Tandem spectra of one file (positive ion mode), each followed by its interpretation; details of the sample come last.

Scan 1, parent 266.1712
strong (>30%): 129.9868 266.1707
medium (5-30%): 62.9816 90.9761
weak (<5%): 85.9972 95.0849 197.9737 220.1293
Ion formula C13H25NNaO3+; adduct and structure open. Another ion of the same compound would help confirm this. Retention 723 s.

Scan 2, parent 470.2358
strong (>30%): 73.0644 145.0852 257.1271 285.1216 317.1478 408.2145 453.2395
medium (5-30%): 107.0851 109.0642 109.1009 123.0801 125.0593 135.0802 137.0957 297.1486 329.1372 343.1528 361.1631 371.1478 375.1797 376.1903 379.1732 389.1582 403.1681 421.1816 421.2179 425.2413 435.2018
Neutral losses: C3H9NO2 to 379.1732. Low-mass fragments fit 145.0852 C7H13O3+, 137.0957 C9H13O+, 125.0593 C7H9O2+, 123.0801 C8H11O+, 109.1009 C8H13+, 109.0642 C7H9O+, 107.0851 C8H11+, 73.0644 C4H9O+. Retention 501 s.

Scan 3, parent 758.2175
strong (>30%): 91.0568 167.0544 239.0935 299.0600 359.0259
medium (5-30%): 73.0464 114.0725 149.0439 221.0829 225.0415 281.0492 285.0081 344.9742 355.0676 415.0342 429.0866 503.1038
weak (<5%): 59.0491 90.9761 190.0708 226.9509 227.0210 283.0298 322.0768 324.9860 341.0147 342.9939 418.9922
Reads as siloxane background ion. Retention 858 s.

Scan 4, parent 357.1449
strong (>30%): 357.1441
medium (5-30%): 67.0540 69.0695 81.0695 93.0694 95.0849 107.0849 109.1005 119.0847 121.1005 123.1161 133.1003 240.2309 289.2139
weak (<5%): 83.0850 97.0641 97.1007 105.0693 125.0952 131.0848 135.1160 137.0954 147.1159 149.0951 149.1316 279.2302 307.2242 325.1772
Low-mass fragments fit 149.1316 C11H17+, 149.0951 C10H13O+, 147.1159 C11H15+, 137.0954 C9H13O+, 135.1160 C10H15+, 133.1003 C10H13+, 131.0848 C10H11+, 125.0952 C8H13O+, 123.1161 C9H15+, 121.1005 C9H13+, 119.0847 C9H11+, 109.1005 C8H13+, 107.0849 C8H11+, 105.0693 C8H9+, 97.1007 C7H13+, 97.0641 C6H9O+, 95.0849 C7H11+, 93.0694 C7H9+, 83.0850 C6H11+, 81.0695 C6H9+, 69.0695 C5H9+, 67.0540 C5H7+. Retention 580 s.

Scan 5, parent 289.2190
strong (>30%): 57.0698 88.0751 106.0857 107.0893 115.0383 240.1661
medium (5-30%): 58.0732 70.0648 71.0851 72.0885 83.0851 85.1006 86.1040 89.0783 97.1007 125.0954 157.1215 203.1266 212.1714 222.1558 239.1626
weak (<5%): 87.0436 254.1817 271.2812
Tentative composition C15H30NO4+. The selected precursor is its M+1 isotope peak. Retention 518 s.

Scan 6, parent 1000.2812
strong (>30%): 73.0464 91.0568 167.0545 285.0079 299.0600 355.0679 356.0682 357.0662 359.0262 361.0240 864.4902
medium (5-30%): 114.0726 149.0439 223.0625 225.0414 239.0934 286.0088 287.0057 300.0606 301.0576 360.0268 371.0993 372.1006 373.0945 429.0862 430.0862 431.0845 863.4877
Reads as siloxane background ion. Retention 729 s.

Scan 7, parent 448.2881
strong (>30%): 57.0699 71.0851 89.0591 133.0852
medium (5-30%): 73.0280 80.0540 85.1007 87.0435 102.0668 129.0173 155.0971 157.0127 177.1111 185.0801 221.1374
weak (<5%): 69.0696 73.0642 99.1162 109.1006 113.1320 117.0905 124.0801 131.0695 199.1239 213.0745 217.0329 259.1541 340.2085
Tentative composition C22H42NO8+. Retention 634 s.
Annotated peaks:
- m/z 57.0699 C4H9+
- m/z 71.0851 C5H11+
- m/z 73.0280 C3H5O2+
- m/z 73.0642 C4H9O+
- m/z 85.1007 C6H13+
- m/z 87.0435 C4H7O2+
- m/z 89.0591 C4H9O2+
- m/z 99.1162 C7H15+
- m/z 129.0173 C5H5O4+
- m/z 131.0695 C6H11O3+
- m/z 133.0852 C6H13O3+
- m/z 157.0127 C6H5O5+
- m/z 177.1111 C8H17O4+
- m/z 185.0801 C9H13O4+
- m/z 221.1374 C10H21O5+

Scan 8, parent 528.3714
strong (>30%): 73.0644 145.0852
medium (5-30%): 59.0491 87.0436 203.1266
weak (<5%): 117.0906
C25H54NO10+; most likely C25H50O10 as [M+NH4]+. No structure assigned. Retention 525 s.
Annotated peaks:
- m/z 59.0491 C3H7O+
- m/z 73.0644 C4H9O+
- m/z 87.0436 C4H7O2+
- m/z 145.0852 C7H13O3+
- m/z 203.1266 C10H19O4+

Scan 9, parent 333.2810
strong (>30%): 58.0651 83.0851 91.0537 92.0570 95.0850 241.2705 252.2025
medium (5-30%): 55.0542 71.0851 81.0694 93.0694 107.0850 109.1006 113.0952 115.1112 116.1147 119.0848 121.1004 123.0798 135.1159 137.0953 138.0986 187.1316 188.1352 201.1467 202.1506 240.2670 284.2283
Ion formula C18H38NO4+; adduct and structure open. The selected precursor is its M+1 isotope peak. Retention 619 s.

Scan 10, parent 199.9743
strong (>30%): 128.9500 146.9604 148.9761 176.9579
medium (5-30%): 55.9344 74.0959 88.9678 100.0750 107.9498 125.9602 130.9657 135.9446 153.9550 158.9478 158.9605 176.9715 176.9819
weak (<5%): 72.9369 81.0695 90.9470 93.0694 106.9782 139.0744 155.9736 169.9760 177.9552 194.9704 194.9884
Reads as inorganic or metal-containing ion. Retention 907 s.

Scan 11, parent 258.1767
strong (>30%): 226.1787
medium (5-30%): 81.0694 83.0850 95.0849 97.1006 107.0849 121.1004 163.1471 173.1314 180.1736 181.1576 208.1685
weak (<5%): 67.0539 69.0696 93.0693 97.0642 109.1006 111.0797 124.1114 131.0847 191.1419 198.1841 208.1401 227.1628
Ion formula C14H25O4+; adduct and structure open. The selected precursor is its M+1 isotope peak. Retention 509 s.

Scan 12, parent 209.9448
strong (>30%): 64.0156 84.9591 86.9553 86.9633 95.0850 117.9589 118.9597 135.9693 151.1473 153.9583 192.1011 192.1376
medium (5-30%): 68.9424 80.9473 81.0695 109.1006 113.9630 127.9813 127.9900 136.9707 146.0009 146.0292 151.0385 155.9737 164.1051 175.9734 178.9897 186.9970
Unassigned. Retention 870 s.

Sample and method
Source given for the study: environmental samples
Study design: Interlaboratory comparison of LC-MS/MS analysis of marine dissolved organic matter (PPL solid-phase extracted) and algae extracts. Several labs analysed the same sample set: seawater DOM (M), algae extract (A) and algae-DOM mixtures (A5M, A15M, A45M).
Method: laboratory 30
Material: algae extract 15% in marine DOM
Extract: PPL solid-phase extraction
Data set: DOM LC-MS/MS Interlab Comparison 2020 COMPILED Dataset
